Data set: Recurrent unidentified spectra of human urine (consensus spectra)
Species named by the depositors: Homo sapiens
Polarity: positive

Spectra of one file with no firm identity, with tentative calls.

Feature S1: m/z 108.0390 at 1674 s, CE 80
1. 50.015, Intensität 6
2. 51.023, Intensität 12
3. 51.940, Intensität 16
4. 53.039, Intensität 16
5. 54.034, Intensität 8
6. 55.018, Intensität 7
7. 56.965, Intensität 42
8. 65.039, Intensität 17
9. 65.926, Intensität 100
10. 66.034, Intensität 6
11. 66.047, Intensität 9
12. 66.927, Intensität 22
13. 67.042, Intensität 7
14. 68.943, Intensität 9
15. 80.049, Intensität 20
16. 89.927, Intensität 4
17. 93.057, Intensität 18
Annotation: Formula: undetermined. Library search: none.

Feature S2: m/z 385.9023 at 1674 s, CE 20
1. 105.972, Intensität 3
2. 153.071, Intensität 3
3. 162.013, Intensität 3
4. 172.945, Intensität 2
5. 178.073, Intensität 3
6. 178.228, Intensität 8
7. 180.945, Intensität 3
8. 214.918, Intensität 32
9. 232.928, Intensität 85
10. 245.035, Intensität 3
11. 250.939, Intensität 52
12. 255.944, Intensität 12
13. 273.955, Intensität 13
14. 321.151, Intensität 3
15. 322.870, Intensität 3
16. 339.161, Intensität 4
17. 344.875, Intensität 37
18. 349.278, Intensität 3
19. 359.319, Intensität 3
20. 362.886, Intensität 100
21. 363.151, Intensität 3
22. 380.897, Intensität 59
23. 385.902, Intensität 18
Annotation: Reads as inorganic or metal-containing ion. Confidence 0.80.

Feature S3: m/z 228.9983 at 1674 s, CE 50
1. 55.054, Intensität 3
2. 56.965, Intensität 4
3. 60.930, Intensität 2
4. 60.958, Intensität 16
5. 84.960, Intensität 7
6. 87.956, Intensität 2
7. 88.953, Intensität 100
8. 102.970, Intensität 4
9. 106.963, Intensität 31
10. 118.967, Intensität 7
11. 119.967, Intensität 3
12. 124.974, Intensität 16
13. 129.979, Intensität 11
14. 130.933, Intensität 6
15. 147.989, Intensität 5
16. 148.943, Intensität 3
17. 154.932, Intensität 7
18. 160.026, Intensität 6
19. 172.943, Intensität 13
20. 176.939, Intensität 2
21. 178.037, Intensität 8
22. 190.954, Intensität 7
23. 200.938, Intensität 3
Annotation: Reads as inorganic or metal-containing ion. Confidence 0.80.

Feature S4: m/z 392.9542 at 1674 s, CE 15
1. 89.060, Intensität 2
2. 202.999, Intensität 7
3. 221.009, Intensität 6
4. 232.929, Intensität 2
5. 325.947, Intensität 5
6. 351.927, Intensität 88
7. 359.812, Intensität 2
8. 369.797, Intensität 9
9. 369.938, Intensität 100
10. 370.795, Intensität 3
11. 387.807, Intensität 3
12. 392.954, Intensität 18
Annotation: Reads as inorganic or metal-containing ion. Confidence 0.80.

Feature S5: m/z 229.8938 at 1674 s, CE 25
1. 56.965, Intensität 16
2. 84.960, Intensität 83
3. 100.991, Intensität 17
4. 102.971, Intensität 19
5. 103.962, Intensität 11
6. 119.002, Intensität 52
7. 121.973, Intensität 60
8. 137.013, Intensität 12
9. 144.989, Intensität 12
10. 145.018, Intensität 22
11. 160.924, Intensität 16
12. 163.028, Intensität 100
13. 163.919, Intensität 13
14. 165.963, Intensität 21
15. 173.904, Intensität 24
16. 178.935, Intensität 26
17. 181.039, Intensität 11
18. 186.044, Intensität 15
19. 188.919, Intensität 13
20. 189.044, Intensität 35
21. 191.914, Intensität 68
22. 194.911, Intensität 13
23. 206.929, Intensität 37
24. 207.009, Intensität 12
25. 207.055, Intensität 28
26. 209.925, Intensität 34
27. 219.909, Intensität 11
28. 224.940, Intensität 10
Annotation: Reads as inorganic or metal-containing ion. Confidence 0.80.

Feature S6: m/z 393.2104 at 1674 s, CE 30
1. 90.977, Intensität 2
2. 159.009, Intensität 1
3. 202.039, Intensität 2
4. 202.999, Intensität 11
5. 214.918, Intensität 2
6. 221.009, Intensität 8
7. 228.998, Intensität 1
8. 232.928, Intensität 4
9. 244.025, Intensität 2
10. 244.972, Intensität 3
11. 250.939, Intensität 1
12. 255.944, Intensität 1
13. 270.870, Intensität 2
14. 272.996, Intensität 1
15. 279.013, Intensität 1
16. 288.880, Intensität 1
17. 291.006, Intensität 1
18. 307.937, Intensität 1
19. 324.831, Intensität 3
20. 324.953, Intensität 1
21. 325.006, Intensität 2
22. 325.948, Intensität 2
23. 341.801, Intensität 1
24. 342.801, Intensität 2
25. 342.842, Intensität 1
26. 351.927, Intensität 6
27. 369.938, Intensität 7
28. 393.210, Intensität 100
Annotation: Ion formula C16H34NaO9+; adduct and structure open. A better scan would help confirm this.

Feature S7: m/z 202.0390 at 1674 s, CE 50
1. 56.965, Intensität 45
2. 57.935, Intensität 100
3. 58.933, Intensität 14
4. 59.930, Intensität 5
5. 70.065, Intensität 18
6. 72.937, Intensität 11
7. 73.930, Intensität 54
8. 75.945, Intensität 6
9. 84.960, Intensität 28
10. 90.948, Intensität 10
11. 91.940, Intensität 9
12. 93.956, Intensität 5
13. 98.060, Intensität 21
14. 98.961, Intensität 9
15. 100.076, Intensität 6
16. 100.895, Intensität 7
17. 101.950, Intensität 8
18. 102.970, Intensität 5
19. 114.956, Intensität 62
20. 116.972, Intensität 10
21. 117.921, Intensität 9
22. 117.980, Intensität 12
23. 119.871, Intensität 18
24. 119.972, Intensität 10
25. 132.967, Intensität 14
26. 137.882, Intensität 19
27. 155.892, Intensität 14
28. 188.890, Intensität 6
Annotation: Reads as inorganic or metal-containing ion. Confidence 0.80.

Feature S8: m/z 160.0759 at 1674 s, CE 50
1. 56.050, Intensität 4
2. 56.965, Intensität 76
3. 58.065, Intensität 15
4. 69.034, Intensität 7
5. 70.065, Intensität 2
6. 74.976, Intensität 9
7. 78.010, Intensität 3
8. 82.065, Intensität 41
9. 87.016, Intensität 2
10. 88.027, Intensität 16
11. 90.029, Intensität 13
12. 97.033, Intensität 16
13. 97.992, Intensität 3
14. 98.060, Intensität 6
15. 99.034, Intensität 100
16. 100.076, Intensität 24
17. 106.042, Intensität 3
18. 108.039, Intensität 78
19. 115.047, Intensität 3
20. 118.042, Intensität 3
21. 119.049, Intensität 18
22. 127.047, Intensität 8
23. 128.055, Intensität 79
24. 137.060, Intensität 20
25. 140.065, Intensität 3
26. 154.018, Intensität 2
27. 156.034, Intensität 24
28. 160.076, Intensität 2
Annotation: Small ions: 82.065 C5H8N+. Formula: undetermined. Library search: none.
